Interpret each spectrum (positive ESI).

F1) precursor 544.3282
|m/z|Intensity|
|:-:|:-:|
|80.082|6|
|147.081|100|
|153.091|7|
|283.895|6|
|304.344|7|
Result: Candidate ion formulas, none certain: C31H46NO7+ 0.38. Elutes at 5.2 min.

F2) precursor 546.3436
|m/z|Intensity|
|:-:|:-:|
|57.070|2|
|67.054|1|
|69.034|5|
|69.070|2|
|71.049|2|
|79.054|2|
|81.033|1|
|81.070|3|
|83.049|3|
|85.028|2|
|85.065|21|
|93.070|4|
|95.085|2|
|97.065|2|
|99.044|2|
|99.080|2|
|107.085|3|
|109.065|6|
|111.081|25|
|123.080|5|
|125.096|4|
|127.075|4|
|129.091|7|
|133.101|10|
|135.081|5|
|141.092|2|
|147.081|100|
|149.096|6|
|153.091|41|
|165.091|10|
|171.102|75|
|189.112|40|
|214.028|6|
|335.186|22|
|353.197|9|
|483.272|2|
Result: Ion formula probably C31H48NO7+. Elutes at 5.3 min.
Peak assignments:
  353.197 C19H29O6+
  335.186 C19H27O5+
  189.112 C9H17O4+
  171.102 C9H15O3+
  165.091 C10H13O2+
  153.091 C9H13O2+
  149.096 C10H13O+
  147.081 C10H11O+
  135.081 C9H11O+
  133.101 C10H13+
  129.091 C7H13O2+
  127.075 C7H11O2+
  125.096 C8H13O+
  123.080 C8H11O+
  111.081 C7H11O+
  109.065 C7H9O+
  85.065 C5H9O+
  69.034 C4H5O+

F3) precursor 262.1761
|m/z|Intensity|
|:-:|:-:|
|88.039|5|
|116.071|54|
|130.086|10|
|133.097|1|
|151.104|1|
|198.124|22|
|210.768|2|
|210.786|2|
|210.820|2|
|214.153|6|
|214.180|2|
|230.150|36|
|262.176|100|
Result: Likely formula C11H23N3O4 ([M+H]+, ion C11H24N3O4+). Elutes at 5.7 min.
Peak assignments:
  262.176 C11H24N3O4+ precursor
  230.150 C10H20N3O3+
  198.124 C9H16N3O2+
  130.086 C6H12NO2+
  116.071 C5H10NO2+
  88.039 C3H6NO2+

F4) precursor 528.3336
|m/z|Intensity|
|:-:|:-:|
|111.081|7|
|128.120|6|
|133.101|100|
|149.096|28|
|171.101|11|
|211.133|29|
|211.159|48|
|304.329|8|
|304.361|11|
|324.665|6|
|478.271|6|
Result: Small ions: 149.096 C10H13O+, 133.101 C10H13+, 111.081 C7H11O+. Elutes at 5.7 min.

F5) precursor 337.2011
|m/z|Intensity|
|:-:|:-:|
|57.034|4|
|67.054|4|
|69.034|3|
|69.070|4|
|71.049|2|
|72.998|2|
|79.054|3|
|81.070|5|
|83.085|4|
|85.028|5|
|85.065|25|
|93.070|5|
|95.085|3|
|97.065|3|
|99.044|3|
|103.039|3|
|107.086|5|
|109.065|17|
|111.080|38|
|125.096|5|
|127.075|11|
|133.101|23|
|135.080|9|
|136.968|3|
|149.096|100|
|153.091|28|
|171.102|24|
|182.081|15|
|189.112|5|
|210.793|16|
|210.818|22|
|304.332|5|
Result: Likely formula C19H28O5 ([M+H]+, ion C19H29O5+). Elutes at 5.9 min.
Peak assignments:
  189.112 C9H17O4+
  171.102 C9H15O3+
  153.091 C9H13O2+
  149.096 C10H13O+
  135.080 C9H11O+
  133.101 C10H13+
  127.075 C7H11O2+
  125.096 C8H13O+
  111.080 C7H11O+
  109.065 C7H9O+
  107.086 C8H11+
  93.070 C7H9+
  85.065 C5H9O+
  85.028 C4H5O2+
  83.085 C6H11+
  81.070 C6H9+

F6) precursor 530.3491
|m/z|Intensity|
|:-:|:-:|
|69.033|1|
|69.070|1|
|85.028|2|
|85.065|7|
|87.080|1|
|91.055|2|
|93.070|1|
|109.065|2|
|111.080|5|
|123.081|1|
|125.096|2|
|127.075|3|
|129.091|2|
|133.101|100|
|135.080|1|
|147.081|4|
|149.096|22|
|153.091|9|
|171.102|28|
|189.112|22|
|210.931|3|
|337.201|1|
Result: Likely formula C31H44O6 ([M+NH4]+, ion C31H48NO6+). Likely class: Benzene and substituted derivatives. Elutes at 6.0 min.
Peak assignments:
  189.112 C9H17O4+
  171.102 C9H15O3+
  153.091 C9H13O2+
  149.096 C10H13O+
  133.101 C10H13+
  111.080 C7H11O+
  85.065 C5H9O+

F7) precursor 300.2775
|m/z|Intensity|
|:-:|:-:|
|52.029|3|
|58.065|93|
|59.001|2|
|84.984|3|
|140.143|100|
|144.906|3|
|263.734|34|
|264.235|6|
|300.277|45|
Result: Small ions: 58.065 C3H8N+. Elutes at 6.0 min.

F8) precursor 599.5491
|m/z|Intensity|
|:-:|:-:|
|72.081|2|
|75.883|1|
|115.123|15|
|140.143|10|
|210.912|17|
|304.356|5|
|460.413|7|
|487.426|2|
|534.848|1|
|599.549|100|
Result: Small ions: 140.143 C9H18N+, 115.123 C6H15N2+, 72.081 C4H10N+. Elutes at 6.0 min.

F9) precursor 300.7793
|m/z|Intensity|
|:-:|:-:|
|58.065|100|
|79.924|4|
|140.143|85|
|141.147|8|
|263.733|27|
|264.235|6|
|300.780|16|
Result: Small ions: 58.065 C3H8N+. Elutes at 6.1 min.

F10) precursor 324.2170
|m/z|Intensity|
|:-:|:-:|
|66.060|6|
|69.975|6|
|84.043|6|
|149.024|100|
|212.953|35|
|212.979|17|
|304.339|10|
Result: Ion formula probably C18H30NO4+. Likely class: Benzene and substituted derivatives. Elutes at 6.1 min.
Peak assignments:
  149.024 C8H5O3+
  84.043 C4H6NO+

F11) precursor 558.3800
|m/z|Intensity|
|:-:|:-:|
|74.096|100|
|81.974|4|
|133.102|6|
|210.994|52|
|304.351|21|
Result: Ion formula probably C33H52NO6+. Elutes at 6.4 min.
Peak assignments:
  133.102 C10H13+
  74.096 C4H12N+

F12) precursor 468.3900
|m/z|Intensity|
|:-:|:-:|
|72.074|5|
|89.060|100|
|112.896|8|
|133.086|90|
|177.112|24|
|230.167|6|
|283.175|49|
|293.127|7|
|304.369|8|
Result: Likely formula C24H50O7 ([M+NH4]+, ion C24H54NO7+). Likely class: Organooxygen compounds. Elutes at 6.4 min.
Chance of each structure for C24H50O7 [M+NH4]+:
  0.15 Hexaethylene glycol monododecyl ether, CCCCCCCCCCCCOCCOCCOCCOCCOCCOCCO
  0.05 CCCCCCCCCCC(C)OCCOCCOCCOCCOCCOCCO (in silico)
  0.04 CCCCCCCC(CCCC)OCCOCCOCCOCCOCCOCCO
  0.76 none of these
Peak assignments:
  283.175 C12H27O7+

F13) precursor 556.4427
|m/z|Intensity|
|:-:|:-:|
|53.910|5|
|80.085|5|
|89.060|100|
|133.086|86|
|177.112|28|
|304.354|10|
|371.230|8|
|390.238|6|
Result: Likely Octaethylene glycol monododecyl ether, CCCCCCCCCCCCOCCOCCOCCOCCOCCOCCOCCOCCO or a close isomer (C28H58O9, [M+NH4]+). Likely class: Organooxygen compounds. Elutes at 6.5 min.
Chance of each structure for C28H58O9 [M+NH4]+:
  0.74 Octaethylene glycol monododecyl ether, CCCCCCCCCCCCOCCOCCOCCOCCOCCOCCOCCOCCO
  0.26 none of these
Peak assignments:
  371.230 C16H35O9+
  177.112 C8H17O4+
  133.086 C6H13O3+
  89.060 C4H9O2+

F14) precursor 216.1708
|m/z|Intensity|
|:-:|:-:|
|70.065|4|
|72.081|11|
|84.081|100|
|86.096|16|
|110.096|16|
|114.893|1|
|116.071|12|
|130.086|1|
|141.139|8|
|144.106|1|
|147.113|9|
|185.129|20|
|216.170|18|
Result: Likely formula C10H21N3O2 ([M+H]+, ion C10H22N3O2+). Elutes at 6.5 min.
Peak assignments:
  216.170 C10H22N3O2+ precursor
  185.129 C9H17N2O2+
  147.113 C6H15N2O2+
  141.139 C8H17N2+
  116.071 C5H10NO2+
  110.096 C7H12N+
  86.096 C5H12N+
  84.081 C5H10N+
  72.081 C4H10N+
  70.065 C4H8N+

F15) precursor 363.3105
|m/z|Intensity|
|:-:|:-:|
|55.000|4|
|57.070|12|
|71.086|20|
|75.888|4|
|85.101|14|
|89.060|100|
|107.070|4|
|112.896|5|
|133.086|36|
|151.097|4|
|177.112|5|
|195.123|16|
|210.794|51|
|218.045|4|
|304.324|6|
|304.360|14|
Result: [M+H]+ of C20H42O5; a weak lead is 3,6,9,12-Tetraoxatetracosan-1-ol, CCCCCCCCCCCCOCCOCCOCCOCCO or something close to it. Likely class: Organooxygen compounds. Elutes at 6.7 min.
Chance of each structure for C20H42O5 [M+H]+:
  0.62 3,6,9,12-Tetraoxatetracosan-1-ol, CCCCCCCCCCCCOCCOCCOCCOCCO
  0.04 2-[2-[2-[2-(3-methylundecoxy)ethoxy]ethoxy]ethoxy]ethanol, CCCCCCCCC(C)CCOCCOCCOCCOCCO
  0.34 none of these
Peak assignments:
  195.123 C8H19O5+
  151.097 C6H15O4+
  107.070 C4H11O3+
  85.101 C6H13+
  71.086 C5H11+
  57.070 C4H9+

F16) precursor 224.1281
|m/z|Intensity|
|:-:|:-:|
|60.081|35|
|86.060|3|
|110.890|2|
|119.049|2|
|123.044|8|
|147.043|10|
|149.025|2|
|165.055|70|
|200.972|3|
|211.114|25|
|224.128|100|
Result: Likely tyrosine betaine, C[N+](C)(C)C(Cc1ccc(O)cc1)C(=O)O (C12H18NO3, [M]+). Likely class: Carboxylic acids and derivatives. Elutes at 6.7 min.
Chance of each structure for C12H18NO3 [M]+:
  0.71 tyrosine betaine, C[N+](C)(C)C(Cc1ccc(O)cc1)C(=O)O
  0.29 none of these
Peak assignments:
  224.128 C12H18NO3+ precursor
  165.055 C9H9O3+
  147.043 C9H7O2+
  123.044 C7H7O2+
  60.081 C3H10N+ protonated trimethylamine

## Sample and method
Organism: Komagataella phaffii
Acquired on: Q Exactive HF
Material: yeast cells lipid extract
Method: 2D HILIC-RP LC-MS/MS, positive mode, Q Exactive HF, data-dependent
Title: Komagataella phaffii lipids 2D RP HILIC
Keywords: yeast, RP, HILIC, lipids
Accession: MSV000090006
